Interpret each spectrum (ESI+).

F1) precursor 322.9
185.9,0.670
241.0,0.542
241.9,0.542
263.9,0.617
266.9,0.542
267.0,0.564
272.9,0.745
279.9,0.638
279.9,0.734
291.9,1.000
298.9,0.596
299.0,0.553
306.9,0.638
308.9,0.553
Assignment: Likely inorganic or metal-containing ion. Retention time: 9.4 min.

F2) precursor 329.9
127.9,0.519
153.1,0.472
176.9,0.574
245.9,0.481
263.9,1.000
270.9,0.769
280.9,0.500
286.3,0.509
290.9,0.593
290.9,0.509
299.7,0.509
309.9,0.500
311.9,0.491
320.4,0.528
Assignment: Likely inorganic or metal-containing ion. Retention time: 9.5 min.

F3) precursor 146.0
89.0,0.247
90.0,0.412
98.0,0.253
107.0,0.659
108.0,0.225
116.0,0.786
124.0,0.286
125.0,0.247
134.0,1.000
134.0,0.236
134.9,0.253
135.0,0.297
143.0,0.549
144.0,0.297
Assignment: Likely inorganic or metal-containing ion. Retention time: 10.3 min.

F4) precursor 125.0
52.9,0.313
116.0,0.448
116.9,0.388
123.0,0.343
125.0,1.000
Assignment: Likely inorganic or metal-containing ion. Retention time: 8.4 min.

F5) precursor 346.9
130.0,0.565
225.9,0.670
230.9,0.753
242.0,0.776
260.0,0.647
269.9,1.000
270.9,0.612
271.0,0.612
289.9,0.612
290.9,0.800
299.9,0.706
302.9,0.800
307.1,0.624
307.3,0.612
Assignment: Likely inorganic or metal-containing ion. Retention time: 8.7 min.

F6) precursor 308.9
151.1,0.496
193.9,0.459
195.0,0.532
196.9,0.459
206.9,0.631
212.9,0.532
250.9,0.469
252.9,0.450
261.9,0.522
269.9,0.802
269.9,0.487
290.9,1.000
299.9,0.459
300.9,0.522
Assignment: Likely inorganic or metal-containing ion. Retention time: 9.7 min.

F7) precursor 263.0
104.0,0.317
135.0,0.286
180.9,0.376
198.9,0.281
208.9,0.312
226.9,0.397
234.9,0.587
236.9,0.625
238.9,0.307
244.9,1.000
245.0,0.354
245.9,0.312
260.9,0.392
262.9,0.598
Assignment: Likely inorganic or metal-containing ion. Retention time: 10.1 min.

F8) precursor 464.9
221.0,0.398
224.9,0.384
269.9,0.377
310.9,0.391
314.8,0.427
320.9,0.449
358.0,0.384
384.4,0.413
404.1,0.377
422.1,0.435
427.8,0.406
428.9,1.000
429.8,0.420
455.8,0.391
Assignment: Likely inorganic or metal-containing ion. Retention time: 9.6 min.

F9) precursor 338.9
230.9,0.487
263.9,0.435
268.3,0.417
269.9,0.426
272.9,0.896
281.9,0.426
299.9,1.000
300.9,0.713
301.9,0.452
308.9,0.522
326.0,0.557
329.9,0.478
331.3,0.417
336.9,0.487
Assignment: Likely inorganic or metal-containing ion. Retention time: 9.8 min.

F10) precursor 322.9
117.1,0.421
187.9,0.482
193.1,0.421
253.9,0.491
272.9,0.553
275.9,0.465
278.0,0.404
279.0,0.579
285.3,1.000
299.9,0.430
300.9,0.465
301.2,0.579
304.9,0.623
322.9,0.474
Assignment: Likely inorganic or metal-containing ion. Retention time: 9.1 min.

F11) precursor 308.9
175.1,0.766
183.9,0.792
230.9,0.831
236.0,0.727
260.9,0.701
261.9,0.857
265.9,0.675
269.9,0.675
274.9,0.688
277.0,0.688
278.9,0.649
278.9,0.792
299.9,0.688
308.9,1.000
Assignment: Likely inorganic or metal-containing ion. Retention time: 8.6 min.

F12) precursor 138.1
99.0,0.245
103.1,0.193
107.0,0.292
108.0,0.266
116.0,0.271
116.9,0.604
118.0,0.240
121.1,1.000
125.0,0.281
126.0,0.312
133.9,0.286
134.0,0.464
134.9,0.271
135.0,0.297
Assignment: Ion formula probably C8H12NO+. Retention time: 8.2 min.

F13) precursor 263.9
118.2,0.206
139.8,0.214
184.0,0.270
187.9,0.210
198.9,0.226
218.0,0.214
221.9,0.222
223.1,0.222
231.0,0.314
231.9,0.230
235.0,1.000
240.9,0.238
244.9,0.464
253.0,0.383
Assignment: Likely inorganic or metal-containing ion. Retention time: 10.2 min.

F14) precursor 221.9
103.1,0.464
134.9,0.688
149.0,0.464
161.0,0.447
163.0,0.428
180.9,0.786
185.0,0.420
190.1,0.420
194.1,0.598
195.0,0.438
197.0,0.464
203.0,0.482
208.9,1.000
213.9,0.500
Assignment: Likely inorganic or metal-containing ion. Retention time: 9.8 min.

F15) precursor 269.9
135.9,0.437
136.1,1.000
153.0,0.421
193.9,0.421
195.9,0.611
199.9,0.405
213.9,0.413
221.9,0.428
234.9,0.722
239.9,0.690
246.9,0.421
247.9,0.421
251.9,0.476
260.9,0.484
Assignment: Likely inorganic or metal-containing ion. Retention time: 9.8 min.

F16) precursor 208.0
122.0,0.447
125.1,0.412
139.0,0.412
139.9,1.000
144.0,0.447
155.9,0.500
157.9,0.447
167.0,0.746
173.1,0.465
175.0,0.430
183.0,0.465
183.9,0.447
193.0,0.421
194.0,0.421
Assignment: Likely inorganic or metal-containing ion. Retention time: 9.4 min.

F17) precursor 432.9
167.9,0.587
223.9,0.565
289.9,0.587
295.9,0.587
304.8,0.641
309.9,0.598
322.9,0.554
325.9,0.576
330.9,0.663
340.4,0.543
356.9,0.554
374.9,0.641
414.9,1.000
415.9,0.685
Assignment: Likely inorganic or metal-containing ion. Retention time: 8.5 min.

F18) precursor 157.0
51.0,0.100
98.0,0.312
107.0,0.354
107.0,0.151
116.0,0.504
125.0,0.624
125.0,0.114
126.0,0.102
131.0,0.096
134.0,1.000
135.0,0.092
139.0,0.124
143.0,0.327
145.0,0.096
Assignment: Likely inorganic or metal-containing ion. Retention time: 8.8 min.

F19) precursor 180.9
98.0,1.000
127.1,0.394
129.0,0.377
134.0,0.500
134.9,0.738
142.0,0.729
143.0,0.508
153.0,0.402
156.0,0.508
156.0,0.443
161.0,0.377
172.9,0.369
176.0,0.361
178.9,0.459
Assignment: Likely inorganic or metal-containing ion. Retention time: 9.7 min.

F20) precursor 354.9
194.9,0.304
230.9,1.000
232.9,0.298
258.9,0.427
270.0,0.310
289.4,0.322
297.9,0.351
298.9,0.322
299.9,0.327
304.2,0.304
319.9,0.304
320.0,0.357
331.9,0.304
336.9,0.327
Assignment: Likely inorganic or metal-containing ion. Retention time: 9.6 min.

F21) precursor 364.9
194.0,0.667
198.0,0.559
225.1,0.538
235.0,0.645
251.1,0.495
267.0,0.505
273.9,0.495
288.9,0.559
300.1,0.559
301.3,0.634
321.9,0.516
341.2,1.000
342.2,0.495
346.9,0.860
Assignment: Likely inorganic or metal-containing ion. Retention time: 10.3 min.

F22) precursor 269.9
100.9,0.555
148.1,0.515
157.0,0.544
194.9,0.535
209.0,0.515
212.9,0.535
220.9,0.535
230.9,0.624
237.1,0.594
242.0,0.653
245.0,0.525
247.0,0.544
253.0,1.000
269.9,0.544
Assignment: Likely inorganic or metal-containing ion. Retention time: 8.4 min.

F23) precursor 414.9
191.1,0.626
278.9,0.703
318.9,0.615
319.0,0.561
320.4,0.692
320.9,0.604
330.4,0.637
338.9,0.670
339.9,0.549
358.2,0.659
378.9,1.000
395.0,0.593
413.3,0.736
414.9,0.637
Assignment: Likely inorganic or metal-containing ion. Retention time: 9.2 min.

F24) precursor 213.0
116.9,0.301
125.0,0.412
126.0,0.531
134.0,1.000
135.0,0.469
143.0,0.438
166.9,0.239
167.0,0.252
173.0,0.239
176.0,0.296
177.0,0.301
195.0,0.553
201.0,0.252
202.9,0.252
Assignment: Likely inorganic or metal-containing ion. Retention time: 8.8 min.

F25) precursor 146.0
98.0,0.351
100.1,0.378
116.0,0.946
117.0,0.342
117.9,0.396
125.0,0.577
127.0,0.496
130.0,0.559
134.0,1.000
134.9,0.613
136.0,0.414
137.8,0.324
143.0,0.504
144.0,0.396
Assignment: Likely inorganic or metal-containing ion. Retention time: 8.8 min.

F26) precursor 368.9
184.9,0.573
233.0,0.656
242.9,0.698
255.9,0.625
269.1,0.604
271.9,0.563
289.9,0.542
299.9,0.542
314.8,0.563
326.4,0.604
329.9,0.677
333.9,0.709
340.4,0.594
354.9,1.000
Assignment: Likely inorganic or metal-containing ion. Retention time: 10.0 min.

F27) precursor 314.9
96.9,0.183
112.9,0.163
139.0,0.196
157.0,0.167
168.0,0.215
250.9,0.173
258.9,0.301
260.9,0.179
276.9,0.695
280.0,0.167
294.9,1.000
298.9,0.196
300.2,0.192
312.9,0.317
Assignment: Likely inorganic or metal-containing ion. Retention time: 9.7 min.

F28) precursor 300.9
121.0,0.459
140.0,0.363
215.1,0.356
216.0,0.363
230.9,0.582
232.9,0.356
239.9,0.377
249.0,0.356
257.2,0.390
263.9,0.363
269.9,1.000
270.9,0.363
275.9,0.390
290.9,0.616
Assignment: Likely inorganic or metal-containing ion. Retention time: 8.6 min.

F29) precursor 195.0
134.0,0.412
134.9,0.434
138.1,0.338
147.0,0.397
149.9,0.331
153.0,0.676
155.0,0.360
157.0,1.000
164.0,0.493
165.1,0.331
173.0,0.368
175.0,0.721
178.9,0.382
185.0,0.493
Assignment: Likely inorganic or metal-containing ion. Retention time: 10.1 min.

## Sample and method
Mass spectrometer: maXis
Dose: 8 mg per 100 uL
Material: plant feed
Run type: medium control
Data set: Autism MIA mouse model 20140808
